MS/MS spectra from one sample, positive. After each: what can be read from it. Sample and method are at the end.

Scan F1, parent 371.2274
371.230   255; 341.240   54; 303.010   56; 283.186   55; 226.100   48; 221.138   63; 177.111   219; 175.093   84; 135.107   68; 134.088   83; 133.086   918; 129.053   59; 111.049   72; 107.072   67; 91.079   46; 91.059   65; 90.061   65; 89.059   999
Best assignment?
Ion formula C16H35O9+; adduct and structure open. This scan alone may not settle the call. (p = 0.92). Retention 0.6 min.
Annotated peaks: 371.230 = C16H35O9+ precursor; 221.138 = C10H21O5+; 177.111 = C8H17O4+; 133.086 = C6H13O3+; 89.059 = C4H9O2+

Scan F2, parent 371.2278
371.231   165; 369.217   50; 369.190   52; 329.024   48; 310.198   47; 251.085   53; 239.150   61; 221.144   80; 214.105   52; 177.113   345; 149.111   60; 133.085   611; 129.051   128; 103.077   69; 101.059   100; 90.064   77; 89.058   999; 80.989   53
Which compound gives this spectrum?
Best ion formula, uncertain: C16H35O9+. (p = 0.58). Retention 0.6 min.
Annotated peaks: 133.085 = C6H13O3+; 101.059 = C5H9O2+; 89.058 = C4H9O2+

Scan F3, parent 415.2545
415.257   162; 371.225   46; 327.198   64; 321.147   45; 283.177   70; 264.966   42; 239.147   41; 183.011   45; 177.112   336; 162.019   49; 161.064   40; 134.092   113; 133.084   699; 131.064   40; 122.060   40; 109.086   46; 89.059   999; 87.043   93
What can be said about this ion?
[M+H]+ of C18H38O10, probably Nonaethylene glycol, OCCOCCOCCOCCOCCOCCOCCOCCOCCO. This scan alone may not settle the call. (p = 0.76). Retention 0.6 min.
Candidates for C18H38O10 [M+H]+, with the chance of each: 76% Nonaethylene glycol, OCCOCCOCCOCCOCCOCCOCCOCCOCCO; 3% OCCOCCOCCOCC(COCCO)COCCOCCOCCO; 21% other
Annotated peaks: 371.225 = C16H35O9+ (C2H4O lost); 239.147 = C10H23O6+ from *OCCOCCOCCOCCOCCO; 177.112 = C8H17O4+ from *CCOCCOCCOCCO; 133.084 = C6H13O3+ from *CCOCCOCCO; 89.059 = C4H9O2+ from *CCOCCO; 87.043 = C4H7O2+

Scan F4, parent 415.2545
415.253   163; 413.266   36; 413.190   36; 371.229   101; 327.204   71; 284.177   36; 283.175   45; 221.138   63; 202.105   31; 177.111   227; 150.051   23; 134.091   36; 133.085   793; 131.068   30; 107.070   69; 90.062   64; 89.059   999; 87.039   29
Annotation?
Tentatively Nonaethylene glycol, OCCOCCOCCOCCOCCOCCOCCOCCOCCO (C18H38O10, [M+H]+). Likely class: Organooxygen compounds. (p = 0.52). Retention 0.7 min.
Candidates for C18H38O10 [M+H]+, with the chance of each: 52% Nonaethylene glycol, OCCOCCOCCOCCOCCOCCOCCOCCOCCO; 48% other
Annotated peaks: 415.253 = C18H39O10+ precursor; 221.138 = C10H21O5+; 177.111 = C8H17O4+; 133.085 = C6H13O3+; 107.070 = C4H11O3+; 89.059 = C4H9O2+

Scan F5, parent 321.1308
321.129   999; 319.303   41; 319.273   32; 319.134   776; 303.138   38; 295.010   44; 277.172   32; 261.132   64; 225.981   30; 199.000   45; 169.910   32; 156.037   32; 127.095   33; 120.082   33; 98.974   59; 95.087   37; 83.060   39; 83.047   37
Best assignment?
Best ion formula, uncertain: C12H26KO7+. This ion alone may not settle the call. Retention 0.7 min.

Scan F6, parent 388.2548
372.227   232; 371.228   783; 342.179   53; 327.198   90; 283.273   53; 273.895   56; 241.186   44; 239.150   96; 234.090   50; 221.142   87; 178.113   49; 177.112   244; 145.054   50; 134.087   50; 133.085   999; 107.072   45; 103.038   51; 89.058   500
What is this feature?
[M+NH4]+ of C16H34O9, probably Octaethylene glycol, OCCOCCOCCOCCOCCOCCOCCOCCO. This scan alone may not settle the call. (p = 0.78). Retention 0.7 min.
Candidates for C16H34O9 [M+NH4]+, with the chance of each: 78% Octaethylene glycol, OCCOCCOCCOCCOCCOCCOCCOCCO; 22% other
Annotated peaks: 327.198 = C14H31O8+ from *OCCOCCOCCOCCOCCOCCOCCO; 177.112 = C8H17O4+ from *CCOCCOCCOCCO; 133.085 = C6H13O3+ from *CCOCCOCCO; 103.038 = C4H7O3+; 89.058 = C4H9O2+ from *CCOCCO

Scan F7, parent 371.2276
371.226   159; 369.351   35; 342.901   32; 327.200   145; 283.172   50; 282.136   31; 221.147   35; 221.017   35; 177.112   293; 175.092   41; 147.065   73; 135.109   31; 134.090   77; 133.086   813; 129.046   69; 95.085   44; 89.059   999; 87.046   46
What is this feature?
[M+H]+ of C16H34O9, probably Octaethylene glycol, OCCOCCOCCOCCOCCOCCOCCOCCO. Likely class: Organooxygen compounds. (p = 0.88). Retention 0.7 min.
Candidates for C16H34O9 [M+H]+, with the chance of each: 88% Octaethylene glycol, OCCOCCOCCOCCOCCOCCOCCOCCO; 12% other
Annotated peaks: 371.226 = C16H35O9+ precursor; 327.200 = C14H31O8+ (C2H4O lost); 177.112 = C8H17O4+ from *CCOCCOCCOCCO; 147.065 = C6H11O4+; 133.086 = C6H13O3+ from *CCOCCOCCO; 95.085 = C7H11+; 89.059 = C4H9O2+ from *CCOCCO

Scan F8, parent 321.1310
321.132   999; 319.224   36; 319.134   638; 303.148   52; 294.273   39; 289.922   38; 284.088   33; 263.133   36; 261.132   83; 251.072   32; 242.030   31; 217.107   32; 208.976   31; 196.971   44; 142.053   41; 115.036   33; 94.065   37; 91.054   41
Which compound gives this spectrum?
Low-mass fragments fit 94.065 C6H8N+, 91.054 C7H7+. Retention 0.7 min.

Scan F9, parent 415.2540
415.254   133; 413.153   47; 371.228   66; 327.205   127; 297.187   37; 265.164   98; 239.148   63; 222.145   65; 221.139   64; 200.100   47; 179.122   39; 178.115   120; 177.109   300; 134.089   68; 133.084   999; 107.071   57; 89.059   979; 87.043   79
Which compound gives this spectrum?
[M+H]+ of C18H38O10, probably Nonaethylene glycol, OCCOCCOCCOCCOCCOCCOCCOCCOCCO. Likely class: Organooxygen compounds. This scan alone may not settle the call. (p = 0.90). Retention 0.7 min.
Candidates for C18H38O10 [M+H]+, with the chance of each: 90% Nonaethylene glycol, OCCOCCOCCOCCOCCOCCOCCOCCOCCO; 10% other
Annotated peaks: 415.254 = C18H39O10+ precursor; 265.164 = C12H25O6+ from *CCOCCOCCOCCOCCOCCO; 239.148 = C10H23O6+ from *OCCOCCOCCOCCOCCO; 133.084 = C6H13O3+ from *CCOCCOCCO; 89.059 = C4H9O2+ from *CCOCCO; 87.043 = C4H7O2+

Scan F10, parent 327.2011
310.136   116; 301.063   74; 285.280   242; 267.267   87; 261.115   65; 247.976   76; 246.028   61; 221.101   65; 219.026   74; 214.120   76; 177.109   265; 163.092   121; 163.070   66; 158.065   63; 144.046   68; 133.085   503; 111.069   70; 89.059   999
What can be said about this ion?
Tentatively heptaethylene glycol, OCCOCCOCCOCCOCCOCCOCCO (C14H30O8, [M+H]+). Likely class: Organooxygen compounds. (p = 0.50). Retention 0.7 min.
Candidates for C14H30O8 [M+H]+, with the chance of each: 50% heptaethylene glycol, OCCOCCOCCOCCOCCOCCOCCO; 50% other
Annotated peaks: 133.085 = C6H13O3+; 89.059 = C4H9O2+

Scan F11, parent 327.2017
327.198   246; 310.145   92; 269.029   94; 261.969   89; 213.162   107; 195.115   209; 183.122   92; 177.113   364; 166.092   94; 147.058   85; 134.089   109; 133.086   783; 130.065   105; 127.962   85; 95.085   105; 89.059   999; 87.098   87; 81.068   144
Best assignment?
Tentatively heptaethylene glycol, OCCOCCOCCOCCOCCOCCOCCO (C14H30O8, [M+H]+). (p = 0.50). Retention 0.7 min.
Candidates for C14H30O8 [M+H]+, with the chance of each: 50% heptaethylene glycol, OCCOCCOCCOCCOCCOCCOCCO; 50% other
Annotated peaks: 327.198 = C14H31O8+ precursor; 133.086 = C6H13O3+; 95.085 = C7H11+; 89.059 = C4H9O2+

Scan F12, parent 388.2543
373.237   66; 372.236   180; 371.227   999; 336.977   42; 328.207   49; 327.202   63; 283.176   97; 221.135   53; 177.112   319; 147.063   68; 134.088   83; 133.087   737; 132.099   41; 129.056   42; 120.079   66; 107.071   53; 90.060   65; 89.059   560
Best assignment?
[M+NH4]+ of C16H34O9, probably Octaethylene glycol, OCCOCCOCCOCCOCCOCCOCCOCCO. This scan alone may not settle the call. (p = 0.78). Retention 0.7 min.
Candidates for C16H34O9 [M+NH4]+, with the chance of each: 78% Octaethylene glycol, OCCOCCOCCOCCOCCOCCOCCOCCO; 22% other
Annotated peaks: 371.227 = C16H35O9+ (NH3 lost); 177.112 = C8H17O4+ from *CCOCCOCCOCCO; 89.059 = C4H9O2+ from *CCOCCO

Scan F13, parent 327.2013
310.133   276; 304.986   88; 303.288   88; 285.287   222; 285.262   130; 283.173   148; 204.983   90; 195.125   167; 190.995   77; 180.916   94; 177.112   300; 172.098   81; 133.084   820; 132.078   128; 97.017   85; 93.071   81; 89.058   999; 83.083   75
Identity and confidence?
Best ion formula, uncertain: C14H31O8+. Some main peaks are unassigned, so the spectrum may be mixed. Retention 0.7 min.

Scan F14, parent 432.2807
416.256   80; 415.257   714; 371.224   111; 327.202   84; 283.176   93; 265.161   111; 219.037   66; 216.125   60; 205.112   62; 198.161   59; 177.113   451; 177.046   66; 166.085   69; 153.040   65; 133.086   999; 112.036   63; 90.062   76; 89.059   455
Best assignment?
Best ion formula, uncertain: C18H42NO10+. This scan alone may not settle the call. (p = 0.80). Retention 0.7 min.
Annotated peaks: 166.085 = C9H12NO2+; 133.086 = C6H13O3+; 89.059 = C4H9O2+

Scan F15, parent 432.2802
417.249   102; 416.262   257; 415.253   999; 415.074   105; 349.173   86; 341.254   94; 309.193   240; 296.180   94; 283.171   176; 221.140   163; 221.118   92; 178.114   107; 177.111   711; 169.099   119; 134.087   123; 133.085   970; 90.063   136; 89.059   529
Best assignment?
[M+NH4]+ of C18H38O10, probably Nonaethylene glycol, OCCOCCOCCOCCOCCOCCOCCOCCOCCO. Likely class: Organooxygen compounds. (p = 0.80). Retention 0.7 min.
Candidates for C18H38O10 [M+NH4]+, with the chance of each: 80% Nonaethylene glycol, OCCOCCOCCOCCOCCOCCOCCOCCOCCO; 20% other
Annotated peaks: 415.253 = C18H39O10+ (NH3 lost); 221.140 = C13H19NO2+•; 177.111 = C8H17O4+ from *CCOCCOCCOCCO; 133.085 = C6H13O3+ from *CCOCCOCCO; 89.059 = C4H9O2+ from *CCOCCO

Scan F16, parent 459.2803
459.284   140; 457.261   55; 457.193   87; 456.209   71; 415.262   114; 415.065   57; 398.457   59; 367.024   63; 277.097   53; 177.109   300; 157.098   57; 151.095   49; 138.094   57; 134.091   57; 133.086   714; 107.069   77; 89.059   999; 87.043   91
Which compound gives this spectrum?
[M+H]+ of C20H42O11, probably decaethylene glycol, OCCOCCOCCOCCOCCOCCOCCOCCOCCOCCO. Retention 0.7 min.

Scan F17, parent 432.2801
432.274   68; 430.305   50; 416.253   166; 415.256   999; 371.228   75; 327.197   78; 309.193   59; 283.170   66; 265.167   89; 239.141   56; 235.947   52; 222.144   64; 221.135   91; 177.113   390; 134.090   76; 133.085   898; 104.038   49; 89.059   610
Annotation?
Best ion formula, uncertain: C18H42NO10+. This scan alone may not settle the call. Retention 0.7 min.

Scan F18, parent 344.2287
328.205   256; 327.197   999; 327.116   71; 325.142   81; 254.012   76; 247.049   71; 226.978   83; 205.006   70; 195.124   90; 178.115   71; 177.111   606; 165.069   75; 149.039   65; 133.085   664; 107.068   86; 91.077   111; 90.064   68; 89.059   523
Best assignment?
Ion formula C14H34NO8+; adduct and structure open. This scan alone may not settle the call. (p = 0.95). Retention 0.7 min.
Annotated peaks: 177.111 = C8H17O4+; 133.085 = C6H13O3+; 89.059 = C4H9O2+

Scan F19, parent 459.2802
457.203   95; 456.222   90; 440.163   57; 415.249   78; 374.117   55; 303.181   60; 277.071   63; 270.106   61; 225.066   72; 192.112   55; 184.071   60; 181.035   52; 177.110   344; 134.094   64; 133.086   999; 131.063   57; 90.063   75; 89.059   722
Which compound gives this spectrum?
[M+H]+ of C20H42O11, probably decaethylene glycol, OCCOCCOCCOCCOCCOCCOCCOCCOCCOCCO. Likely class: Organooxygen compounds. (p = 0.79). Retention 0.8 min.
Candidates for C20H42O11 [M+H]+, with the chance of each: 79% decaethylene glycol, OCCOCCOCCOCCOCCOCCOCCOCCOCCOCCO; 21% other
Annotated peaks: 177.110 = C8H17O4+ from *CCOCCOCCOCCO; 133.086 = C6H13O3+ from *CCOCCOCCO; 89.059 = C4H9O2+ from *CCOCCO

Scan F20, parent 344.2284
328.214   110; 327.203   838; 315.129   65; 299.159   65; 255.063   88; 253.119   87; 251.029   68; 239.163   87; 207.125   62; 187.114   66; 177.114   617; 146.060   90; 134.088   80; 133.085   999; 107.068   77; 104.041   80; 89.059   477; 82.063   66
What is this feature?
Ion formula C14H34NO8+; adduct and structure open. This scan alone may not settle the call. (p = 0.95). Retention 0.8 min.
Annotated peaks: 177.114 = C11H15NO+•; 133.085 = C6H13O3+; 89.059 = C4H9O2+

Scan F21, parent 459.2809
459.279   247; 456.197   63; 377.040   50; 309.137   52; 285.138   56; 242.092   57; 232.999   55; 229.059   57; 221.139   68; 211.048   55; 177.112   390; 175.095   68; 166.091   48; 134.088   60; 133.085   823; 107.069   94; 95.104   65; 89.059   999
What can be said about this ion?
[M+H]+ of C20H42O11, probably decaethylene glycol, OCCOCCOCCOCCOCCOCCOCCOCCOCCOCCO. This scan alone may not settle the call. (p = 0.74). Retention 0.8 min.
Candidates for C20H42O11 [M+H]+, with the chance of each: 74% decaethylene glycol, OCCOCCOCCOCCOCCOCCOCCOCCOCCOCCO; 26% other
Annotated peaks: 459.279 = C20H43O11+ precursor; 175.095 = C8H15O4+; 133.085 = C6H13O3+ from *CCOCCOCCO; 89.059 = C4H9O2+ from *CCOCCO

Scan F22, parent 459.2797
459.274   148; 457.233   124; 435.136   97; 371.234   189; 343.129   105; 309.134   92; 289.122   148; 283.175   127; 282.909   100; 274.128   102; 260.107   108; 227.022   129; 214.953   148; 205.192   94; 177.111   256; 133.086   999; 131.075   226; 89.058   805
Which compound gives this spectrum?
Ion formula C20H43O11+; adduct and structure open. Retention 0.8 min.

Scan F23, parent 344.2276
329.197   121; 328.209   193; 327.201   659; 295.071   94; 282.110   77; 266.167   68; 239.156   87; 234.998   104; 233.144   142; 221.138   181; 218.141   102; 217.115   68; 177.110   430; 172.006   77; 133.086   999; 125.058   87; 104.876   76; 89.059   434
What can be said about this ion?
Tentatively heptaethylene glycol, OCCOCCOCCOCCOCCOCCOCCO (C14H30O8, [M+NH4]+). (p = 0.58). Retention 0.8 min.
Candidates for C14H30O8 [M+NH4]+, with the chance of each: 58% heptaethylene glycol, OCCOCCOCCOCCOCCOCCOCCO; 42% other
Annotated peaks: 327.201 = C14H31O8+ (NH3 lost); 133.086 = C6H13O3+; 89.059 = C4H9O2+

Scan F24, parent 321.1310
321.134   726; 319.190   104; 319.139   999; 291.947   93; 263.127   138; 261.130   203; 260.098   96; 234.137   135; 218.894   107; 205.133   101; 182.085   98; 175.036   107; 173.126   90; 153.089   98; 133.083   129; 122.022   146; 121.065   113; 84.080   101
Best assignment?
Low-mass fragments fit 84.080 C5H10N+. Retention 0.8 min.

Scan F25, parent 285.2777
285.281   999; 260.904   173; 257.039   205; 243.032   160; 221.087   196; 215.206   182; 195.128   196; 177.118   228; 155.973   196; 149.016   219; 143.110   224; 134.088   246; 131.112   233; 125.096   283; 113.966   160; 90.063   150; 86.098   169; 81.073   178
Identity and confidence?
Unknown. Retention 0.9 min.

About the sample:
Sample origin: Homo sapiens
Instrument: maXis
This injection: extract: 90% ethanol-water; material: feces (swab extract)
Project: AMG Veg 500 09222016
Keywords: fecal, American Gut, plant eaters
